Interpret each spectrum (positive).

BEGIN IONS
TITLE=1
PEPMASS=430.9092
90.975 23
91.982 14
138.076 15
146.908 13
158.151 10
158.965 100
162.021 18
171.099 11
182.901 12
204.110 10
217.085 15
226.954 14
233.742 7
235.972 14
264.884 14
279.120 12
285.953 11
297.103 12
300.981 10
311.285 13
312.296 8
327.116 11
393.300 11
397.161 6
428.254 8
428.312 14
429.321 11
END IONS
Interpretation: Likely inorganic or metal-containing ion. This scan alone may not settle the call. Retention 594 s.

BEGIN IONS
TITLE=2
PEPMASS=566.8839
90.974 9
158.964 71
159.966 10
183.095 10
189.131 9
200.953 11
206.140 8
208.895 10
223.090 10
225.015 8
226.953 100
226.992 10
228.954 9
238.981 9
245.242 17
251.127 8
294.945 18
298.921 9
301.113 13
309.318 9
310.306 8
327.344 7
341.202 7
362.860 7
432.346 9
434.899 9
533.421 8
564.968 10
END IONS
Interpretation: Likely inorganic or metal-containing ion. This scan alone may not settle the call. Retention 598 s.

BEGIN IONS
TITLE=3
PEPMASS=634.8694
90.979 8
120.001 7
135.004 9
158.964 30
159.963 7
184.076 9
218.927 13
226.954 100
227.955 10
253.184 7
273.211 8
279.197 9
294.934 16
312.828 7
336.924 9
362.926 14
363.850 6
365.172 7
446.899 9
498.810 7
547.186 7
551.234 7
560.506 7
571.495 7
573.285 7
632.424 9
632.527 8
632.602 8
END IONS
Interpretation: Likely inorganic or metal-containing ion. This scan alone may not settle the call. Retention 604 s.

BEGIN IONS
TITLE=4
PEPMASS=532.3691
104.105 51 C5H14NO+
105.110 11
107.966 10
112.085 10
146.985 10 C4H4O4P+
164.993 9
185.012 11
210.026 10
216.982 8
221.150 9
254.220 10
297.140 11
311.137 10
314.109 8
330.172 8
359.289 8
407.146 8
415.217 8
421.150 11
469.285 8
471.301 10
473.197 10
473.297 100 C23H47NaO6P+ (loss of C3H9N)
474.305 41
475.305 14
487.294 10
530.349 9
532.376 11 C26H56NNaO6P+ precursor
END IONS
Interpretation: Tentatively the lipid LPC O-18:0 (C26H56NO6P, [M+Na]+). Retention 419 s.

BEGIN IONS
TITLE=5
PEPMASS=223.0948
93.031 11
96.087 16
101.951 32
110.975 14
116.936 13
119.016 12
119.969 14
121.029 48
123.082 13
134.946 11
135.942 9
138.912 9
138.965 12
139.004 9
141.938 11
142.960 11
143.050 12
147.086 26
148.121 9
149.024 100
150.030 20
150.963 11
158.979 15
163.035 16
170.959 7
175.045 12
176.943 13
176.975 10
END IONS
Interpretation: Ion C12H15O4+, likely [M+H]+ of C12H14O4; structure open. Much of the strong signal is not assigned to this ion. Retention 285 s.

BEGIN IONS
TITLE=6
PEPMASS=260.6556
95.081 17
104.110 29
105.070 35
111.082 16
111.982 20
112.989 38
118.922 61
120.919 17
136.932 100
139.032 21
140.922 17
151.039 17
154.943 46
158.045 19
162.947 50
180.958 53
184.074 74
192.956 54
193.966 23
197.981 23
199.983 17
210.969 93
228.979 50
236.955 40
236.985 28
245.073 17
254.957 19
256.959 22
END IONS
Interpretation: Likely inorganic or metal-containing ion. This scan alone may not settle the call. Retention 383 s.

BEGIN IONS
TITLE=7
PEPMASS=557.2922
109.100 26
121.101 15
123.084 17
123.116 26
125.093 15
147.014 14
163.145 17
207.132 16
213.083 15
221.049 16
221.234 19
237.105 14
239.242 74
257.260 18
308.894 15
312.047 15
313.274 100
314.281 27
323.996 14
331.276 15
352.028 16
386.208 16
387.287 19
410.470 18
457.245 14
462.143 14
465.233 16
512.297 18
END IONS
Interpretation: Ion formula probably C28H46O9P+. Another ion of the same compound would help confirm this. Retention 387 s.

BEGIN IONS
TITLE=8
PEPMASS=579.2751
115.036 17 C3H8NaO3+
147.081 12 C10H11O+
181.075 10
207.103 11 C12H15O3+
225.050 11
230.994 17
243.034 12
249.001 25
251.129 11 C14H19O4+
293.044 11
295.157 11
315.211 12
341.047 24
353.265 100
354.271 21
355.152 11
355.265 14 C24H35O2+
361.231 10
386.246 11
408.198 11
414.252 10
415.180 10
439.128 10
444.197 10
472.255 12
489.320 10
521.326 15
577.334 10
END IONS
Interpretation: Ion formula probably C28H45NaO9P+. Another ion of the same compound would help confirm this. Retention 381 s.

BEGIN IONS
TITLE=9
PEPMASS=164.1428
91.051 6
107.102 7
108.078 16
109.045 12
110.074 15
116.056 17
119.096 17
120.083 13
121.090 30
124.077 19
125.956 13
134.097 60 C9H12N+ (loss of C2H6)
135.105 100
136.107 20
142.983 14
146.094 15
147.086 11
148.080 5
148.111 36 C10H14N+ (loss of CH4)
149.118 22
149.973 6
162.125 24
164.145 18 C11H18N+ precursor
END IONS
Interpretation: Ion C11H18N+, likely [M+H]+ of C11H17N; structure open. This scan alone may not settle the call. Retention 512 s.

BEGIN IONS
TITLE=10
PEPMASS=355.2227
49.961 34
95.085 36 C7H11+
105.071 46
107.087 51
117.070 54
118.073 59
119.083 87
121.091 57
122.097 60
130.075 48
134.097 100
135.100 43
136.108 48
139.008 31
143.086 44
145.101 48
146.097 47
147.084 53
147.122 32
157.101 43
159.123 42
171.118 48
174.128 33
186.126 97 C13H16N+
188.152 34
202.159 32
215.168 57
355.226 39
END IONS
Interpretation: Ion C22H28FN2O+, likely [M+H]+ of C22H27FN2O; structure open. This scan alone may not settle the call. Retention 426 s.
Ranked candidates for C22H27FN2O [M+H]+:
- CCC(=O)N(c1ccc(F)cc1)C1CCN(CCc2ccccc2)CC1 0.34
- CCC(=O)N(c1ccccc1F)C1CCN(CCc2ccccc2)CC1 0.03
- none of these 0.63

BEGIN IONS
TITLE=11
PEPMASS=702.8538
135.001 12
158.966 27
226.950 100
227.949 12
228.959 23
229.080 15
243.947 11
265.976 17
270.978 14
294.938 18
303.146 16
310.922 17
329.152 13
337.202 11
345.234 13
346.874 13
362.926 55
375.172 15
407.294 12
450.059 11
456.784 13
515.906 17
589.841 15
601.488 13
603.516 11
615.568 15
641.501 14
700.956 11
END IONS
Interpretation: Probably not a sample metabolite as such: salt cluster ion, C7H14O21P2Na9+. This scan alone may not settle the call. Retention 602 s.

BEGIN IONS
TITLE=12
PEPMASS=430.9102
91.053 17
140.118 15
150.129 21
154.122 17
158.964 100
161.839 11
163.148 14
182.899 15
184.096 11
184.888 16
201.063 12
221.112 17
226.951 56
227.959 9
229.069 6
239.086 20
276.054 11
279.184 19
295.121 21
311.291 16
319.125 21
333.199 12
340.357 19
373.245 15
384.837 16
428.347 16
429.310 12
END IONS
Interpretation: Likely inorganic or metal-containing ion. This scan alone may not settle the call. Retention 627 s.

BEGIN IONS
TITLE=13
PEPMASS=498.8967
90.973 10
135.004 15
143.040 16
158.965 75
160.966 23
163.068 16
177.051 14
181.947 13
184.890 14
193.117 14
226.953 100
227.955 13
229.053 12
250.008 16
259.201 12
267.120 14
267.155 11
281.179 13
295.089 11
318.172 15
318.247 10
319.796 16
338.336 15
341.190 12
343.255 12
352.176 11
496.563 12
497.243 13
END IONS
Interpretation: Likely inorganic or metal-containing ion. This scan alone may not settle the call. Retention 591 s.

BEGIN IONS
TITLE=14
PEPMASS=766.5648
125.001 9 C2H6O4P+
135.007 8
164.919 9
184.074 100
185.072 18
210.910 7
226.956 7 C4H4O9P+
287.974 5
304.212 5 C15H30NO5+
361.235 7 C22H33O4+
362.926 9
381.875 7
406.296 6 C24H40NO4+
407.271 6
409.294 7 C24H41O5+
433.774 5
447.935 9
482.356 6 C24H53NO6P+
493.222 5
496.857 9
497.207 6
502.756 7
575.413 6
579.315 7
654.360 6
655.837 6
749.655 7
759.753 7
END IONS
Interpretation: Tentatively the lipid PC 32:0;O2 (C40H80NO10P, [M+H]+). This scan alone may not settle the call. Retention 512 s.

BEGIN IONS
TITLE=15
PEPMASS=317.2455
91.052 37
105.071 39 C8H9+
107.085 28 C8H11+
108.093 23
109.102 24 C8H13+
117.070 33 C9H9+
119.086 100 C9H11+
121.101 67 C9H13+
129.069 36 C10H9+
131.087 67 C10H11+
133.101 56 C10H13+
135.116 27 C10H15+
143.086 25 C11H11+
145.102 45 C11H13+
147.118 42 C11H15+
149.095 30 C10H13O+
149.134 27 C11H17+
157.098 32
159.113 27
161.100 22
163.110 34 C11H15O+
169.100 42 C13H13+
171.116 33 C13H15+
173.132 56 C13H17+
187.152 38
197.135 24
215.143 29 C15H19O+
267.228 22
END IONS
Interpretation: Tentatively the lipid FA 21:5 (C21H32O2, [M+H]+). Retention 507 s.

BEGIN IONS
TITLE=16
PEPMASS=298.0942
97.026 7
104.053 7 C4H10NS+
117.998 5 C3H4NO2S+
119.031 9
130.085 9 C6H12NO2+
135.034 5
136.063 100 C5H6N5+
137.062 21 C5H13O2S+
137.082 9 C6H9N4+
153.044 9
157.081 9 C7H13N2S+
193.925 9
195.773 3
213.912 9
221.920 8
223.060 8
227.004 8
229.038 5 C7H9N4O3S+ (loss of C4H7N)
233.895 11
253.070 11
253.111 12
254.913 11
260.902 8
262.892 7
274.930 10
278.908 9
280.916 6
END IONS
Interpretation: Ion formula probably C11H16N5O3S+. Retention 134 s.
Ranked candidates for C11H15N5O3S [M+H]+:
- 5'-methylthioadenosine, CSCC1OC(n2cnc3c(N)ncnc32)C(O)C1O 0.10
- CSC1C(O)C(CO)OC1n1cnc2c(N)ncnc21 0.04
- none of these 0.86

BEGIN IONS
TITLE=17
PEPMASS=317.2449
91.052 18
105.070 59 C8H9+
106.077 13
107.084 24 C8H11+
116.067 15
117.071 100 C9H9+
118.921 13
119.085 53 C9H11+
120.091 13
122.106 14
129.070 49 C10H9+
131.087 47
133.100 27 C10H13+
141.068 21
143.084 19 C11H11+
145.101 52 C11H13+
146.109 15
147.118 12 C11H15+
149.092 15
155.087 19
157.106 13
159.081 20 C11H11O+
159.114 15
173.092 22
183.120 18
184.055 14
187.113 13 C13H15O+
257.168 15
END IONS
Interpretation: Ion formula probably C21H33O2+. Retention 446 s.
Ranked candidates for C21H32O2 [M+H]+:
- Norboletone, CCC1(O)CCC2C3CCC4=CC(=O)CCC4C3CCC21CC 0.25
- none of these 0.75

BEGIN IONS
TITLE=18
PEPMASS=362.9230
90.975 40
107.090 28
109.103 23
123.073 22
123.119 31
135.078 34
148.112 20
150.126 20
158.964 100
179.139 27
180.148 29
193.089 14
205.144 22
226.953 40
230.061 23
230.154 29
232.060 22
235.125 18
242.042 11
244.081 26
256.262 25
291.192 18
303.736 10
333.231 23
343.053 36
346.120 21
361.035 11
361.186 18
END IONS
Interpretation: Likely inorganic or metal-containing ion. This scan alone may not settle the call. Retention 626 s.

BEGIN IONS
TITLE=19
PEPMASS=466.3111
119.086 16 C9H11+
147.117 17 C11H15+
158.082 21 C7H12NO3+
159.118 21 C12H15+
173.129 26
199.149 28 C15H19+
209.133 17 C16H17+
210.112 13 C11H16NO3+
213.164 31 C16H21+
214.161 15 C15H20N+
223.147 24 C17H19+
225.165 18 C17H21+
227.143 46 C16H19O+
227.179 20 C17H23+
238.142 14
239.182 16 C18H23+
241.176 17
241.198 28
253.203 14
263.183 15 C13H27O5+
295.241 18
319.241 63 C24H31+
320.245 30
337.251 58 C24H33O+
338.257 43 C16H36NO6+
355.271 15
412.286 100 C26H38NO3+ (loss of 3 H2O)
413.290 15
END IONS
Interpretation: [M+H]+ of C26H43NO6; a weak lead is glycocholic acid, CC(CCC(=O)NCC(=O)O)C1CCC2C3C(O)CC4CC(O)CCC4(C)C3CC(O)C12C or something close to it. Retention 281 s.
Ranked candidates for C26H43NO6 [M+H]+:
- glycocholic acid, CC(CCC(=O)NCC(=O)O)C1CCC2C3C(O)CC4CC(O)CCC4(C)C3CC(O)C12C 0.10
- glycohyocholic acid, CC(CCC(=O)NCC(=O)O)C1CCC2C3C(O)C(O)C4CC(O)CCC4(C)C3CCC12C 0.04
- none of these 0.86

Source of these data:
Organism or sample type: Acropora yongei
Instrument: maXis
Run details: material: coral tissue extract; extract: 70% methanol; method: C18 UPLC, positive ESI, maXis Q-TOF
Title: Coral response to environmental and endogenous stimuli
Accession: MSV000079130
